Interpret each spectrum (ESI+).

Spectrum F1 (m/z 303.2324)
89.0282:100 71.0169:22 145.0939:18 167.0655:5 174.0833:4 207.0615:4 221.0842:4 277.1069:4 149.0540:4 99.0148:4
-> Tentative composition C18H32NaO2+. Another ion of the same compound would help confirm this. Much of the strong signal is not assigned to this ion. Eluted at 7.4 min.

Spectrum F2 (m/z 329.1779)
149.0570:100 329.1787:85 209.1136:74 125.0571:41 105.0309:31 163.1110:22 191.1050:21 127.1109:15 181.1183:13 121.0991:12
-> No confident formula. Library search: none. Eluted at 4.3 min.

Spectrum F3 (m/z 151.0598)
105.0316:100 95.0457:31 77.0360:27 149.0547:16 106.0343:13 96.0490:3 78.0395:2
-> C6H7N4O+; most likely C6H6N4O as [M+H]+. No structure assigned. This scan alone may not settle the call. Eluted at 6.0 min.

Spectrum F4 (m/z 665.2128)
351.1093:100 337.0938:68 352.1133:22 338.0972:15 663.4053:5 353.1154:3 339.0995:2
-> Tentative formulas, best first: C31H37O16+ 0.16. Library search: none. Eluted at 6.3 min.

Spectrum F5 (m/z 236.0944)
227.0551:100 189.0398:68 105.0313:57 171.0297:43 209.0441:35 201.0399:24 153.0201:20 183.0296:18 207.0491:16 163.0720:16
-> Reads as calcium adduct ion (CaC11H18NO2+). Eluted at 4.8 min.

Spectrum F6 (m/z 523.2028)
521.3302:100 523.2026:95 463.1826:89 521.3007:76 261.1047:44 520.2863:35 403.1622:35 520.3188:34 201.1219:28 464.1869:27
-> Neutral losses: C2H4O2 to 463.1826. No confident formula. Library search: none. Eluted at 5.0 min.

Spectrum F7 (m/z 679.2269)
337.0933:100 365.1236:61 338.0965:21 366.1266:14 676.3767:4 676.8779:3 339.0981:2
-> Tentative formulas, best first: C32H39O16+ 0.30. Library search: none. Eluted at 6.6 min.

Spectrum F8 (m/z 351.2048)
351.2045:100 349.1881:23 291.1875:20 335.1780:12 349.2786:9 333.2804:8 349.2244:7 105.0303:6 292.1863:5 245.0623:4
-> Tentative formulas, best first: C22H27N2O2+ 0.25. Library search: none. Eluted at 5.5 min.

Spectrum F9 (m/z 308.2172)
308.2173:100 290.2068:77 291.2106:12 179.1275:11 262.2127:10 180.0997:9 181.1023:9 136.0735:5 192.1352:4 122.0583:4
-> Neutral losses: H2O to 290.2068, CH2O2 to 262.2127. No confident formula. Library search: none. Eluted at 4.2 min.

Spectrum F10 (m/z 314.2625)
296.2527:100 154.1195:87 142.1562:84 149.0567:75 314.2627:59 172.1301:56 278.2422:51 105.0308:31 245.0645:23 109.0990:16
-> Neutral losses: H2O to 296.2527, 2 H2O to 278.2422. No confident formula. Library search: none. Eluted at 4.8 min.

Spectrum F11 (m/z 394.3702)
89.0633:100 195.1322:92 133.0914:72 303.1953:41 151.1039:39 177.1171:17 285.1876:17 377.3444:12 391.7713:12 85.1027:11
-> Neutral losses: NH3 to 377.3444. Small ions: 85.1027 C6H13+. No confident formula. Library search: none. Eluted at 7.7 min.

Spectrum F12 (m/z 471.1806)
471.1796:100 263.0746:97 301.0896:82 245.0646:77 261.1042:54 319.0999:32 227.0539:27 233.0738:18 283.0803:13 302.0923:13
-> Tentative formulas, best first: C22H32O9P+ 0.50. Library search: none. Eluted at 4.8 min.

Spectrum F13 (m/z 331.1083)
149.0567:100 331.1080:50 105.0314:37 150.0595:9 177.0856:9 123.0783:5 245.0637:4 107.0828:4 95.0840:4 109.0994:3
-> Tentative formulas, best first: C17H16FN2O4+ 0.18. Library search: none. Eluted at 4.8 min.

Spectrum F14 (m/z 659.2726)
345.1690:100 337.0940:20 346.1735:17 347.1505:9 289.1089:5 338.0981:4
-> Tentative formulas, best first: C34H43O13+ 0.16. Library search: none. Eluted at 6.5 min.

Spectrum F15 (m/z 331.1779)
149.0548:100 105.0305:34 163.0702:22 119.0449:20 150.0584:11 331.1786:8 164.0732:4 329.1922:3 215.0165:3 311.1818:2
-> Tentative formulas, best first: C15H28N2O4P+ 0.16. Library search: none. Eluted at 6.4 min.

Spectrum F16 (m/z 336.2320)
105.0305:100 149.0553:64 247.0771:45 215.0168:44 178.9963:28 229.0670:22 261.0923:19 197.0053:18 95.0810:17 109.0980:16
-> No confident formula. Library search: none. Eluted at 6.2 min.

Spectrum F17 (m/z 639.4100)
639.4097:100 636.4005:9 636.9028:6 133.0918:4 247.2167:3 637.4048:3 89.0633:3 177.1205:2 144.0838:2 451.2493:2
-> Ion formula C33H60NaO10+; adduct and structure open. Another ion of the same compound would help confirm this. Eluted at 6.9 min.

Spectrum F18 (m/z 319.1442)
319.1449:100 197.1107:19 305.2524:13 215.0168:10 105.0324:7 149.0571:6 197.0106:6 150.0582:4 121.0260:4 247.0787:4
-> No confident formula. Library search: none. Eluted at 5.1 min.

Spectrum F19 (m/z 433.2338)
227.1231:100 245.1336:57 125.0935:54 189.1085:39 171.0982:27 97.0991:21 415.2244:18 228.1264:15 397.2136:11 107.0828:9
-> Tentative composition C23H38KO5+. Another ion of the same compound would help confirm this. Much of the strong signal is not assigned to this ion. Eluted at 4.8 min.

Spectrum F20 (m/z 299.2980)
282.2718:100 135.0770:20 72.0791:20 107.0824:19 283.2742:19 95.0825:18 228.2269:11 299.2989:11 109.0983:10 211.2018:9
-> Neutral losses: NH3 to 282.2718. Small ions: 72.0791 C4H10N+. No confident formula. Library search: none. Eluted at 5.8 min.

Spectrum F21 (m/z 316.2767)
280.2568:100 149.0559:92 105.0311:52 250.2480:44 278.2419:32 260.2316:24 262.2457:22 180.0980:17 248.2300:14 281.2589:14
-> Neutral losses: 2 H2O to 280.2568, 3 H2O to 262.2457. No confident formula. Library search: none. Eluted at 5.4 min.

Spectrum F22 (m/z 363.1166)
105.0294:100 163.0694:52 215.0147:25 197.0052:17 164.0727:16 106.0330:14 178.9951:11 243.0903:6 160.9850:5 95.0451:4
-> Tentative formulas, best first: C18H17F2N2O4+ 0.20. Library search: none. Eluted at 6.7 min.

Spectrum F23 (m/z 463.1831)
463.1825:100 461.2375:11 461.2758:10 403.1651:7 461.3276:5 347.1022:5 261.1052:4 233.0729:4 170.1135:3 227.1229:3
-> Neutral losses: C2H4O2 to 403.1651. No confident formula. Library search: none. Eluted at 5.3 min.

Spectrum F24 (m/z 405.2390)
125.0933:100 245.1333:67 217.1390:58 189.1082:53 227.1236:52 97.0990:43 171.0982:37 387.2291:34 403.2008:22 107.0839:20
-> Neutral losses: H2O to 387.2291. No confident formula. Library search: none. Eluted at 4.7 min.

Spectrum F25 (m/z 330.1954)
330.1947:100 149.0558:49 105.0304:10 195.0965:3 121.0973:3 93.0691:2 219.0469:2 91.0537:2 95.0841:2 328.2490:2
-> Tentative composition C16H28NO6+. This spectrum alone may not be enough to confirm it. Eluted at 5.6 min.

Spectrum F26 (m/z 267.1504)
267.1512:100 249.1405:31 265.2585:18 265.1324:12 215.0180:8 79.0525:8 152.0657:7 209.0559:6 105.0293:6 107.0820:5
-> Neutral losses: H2O to 249.1405. No confident formula. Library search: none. Eluted at 5.5 min.

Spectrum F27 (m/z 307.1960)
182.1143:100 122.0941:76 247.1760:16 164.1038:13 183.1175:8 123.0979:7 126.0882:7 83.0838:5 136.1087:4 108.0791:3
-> Neutral losses: C2H4O2 to 247.1760. Small ions: 83.0838 C6H11+. No confident formula. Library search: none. Eluted at 4.3 min.

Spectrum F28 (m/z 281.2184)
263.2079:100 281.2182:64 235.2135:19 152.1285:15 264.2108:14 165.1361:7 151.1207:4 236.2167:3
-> Neutral losses: H2O to 263.2079, CH2O2 to 235.2135. No confident formula. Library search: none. Eluted at 4.1 min.

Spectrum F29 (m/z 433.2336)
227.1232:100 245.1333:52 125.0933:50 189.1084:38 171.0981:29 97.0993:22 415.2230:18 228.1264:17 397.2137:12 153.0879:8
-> Tentative composition C23H38KO5+. Another ion of the same compound would help confirm this. Much of the strong signal is not assigned to this ion. Eluted at 4.8 min.

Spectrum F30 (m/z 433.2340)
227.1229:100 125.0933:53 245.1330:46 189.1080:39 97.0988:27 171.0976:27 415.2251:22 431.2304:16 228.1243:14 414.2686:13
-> Neutral losses: H2O to 415.2251. No confident formula. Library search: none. Eluted at 4.9 min.

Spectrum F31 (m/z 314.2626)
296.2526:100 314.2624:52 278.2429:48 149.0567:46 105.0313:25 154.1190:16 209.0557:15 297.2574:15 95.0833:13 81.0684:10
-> Neutral losses: H2O to 296.2526, 2 H2O to 278.2429. No confident formula. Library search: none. Eluted at 4.9 min.

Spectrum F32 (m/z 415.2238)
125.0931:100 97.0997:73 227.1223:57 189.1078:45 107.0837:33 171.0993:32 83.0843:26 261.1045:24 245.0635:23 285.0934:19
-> Small ions: 97.0997 C7H13+, 83.0843 C6H11+. No confident formula. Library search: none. Eluted at 4.9 min.

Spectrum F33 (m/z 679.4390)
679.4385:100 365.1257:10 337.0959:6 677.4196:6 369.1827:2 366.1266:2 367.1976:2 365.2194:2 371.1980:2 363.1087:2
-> Tentative formulas, best first: C38H63O10+ 0.11. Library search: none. Eluted at 5.9 min.

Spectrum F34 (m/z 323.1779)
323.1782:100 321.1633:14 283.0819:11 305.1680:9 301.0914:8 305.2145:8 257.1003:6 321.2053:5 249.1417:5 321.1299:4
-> Neutral losses: H2O to 305.1680. No confident formula. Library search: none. Eluted at 4.1 min.

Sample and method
Source: Homo sapiens
Acquired on: impact
Preparation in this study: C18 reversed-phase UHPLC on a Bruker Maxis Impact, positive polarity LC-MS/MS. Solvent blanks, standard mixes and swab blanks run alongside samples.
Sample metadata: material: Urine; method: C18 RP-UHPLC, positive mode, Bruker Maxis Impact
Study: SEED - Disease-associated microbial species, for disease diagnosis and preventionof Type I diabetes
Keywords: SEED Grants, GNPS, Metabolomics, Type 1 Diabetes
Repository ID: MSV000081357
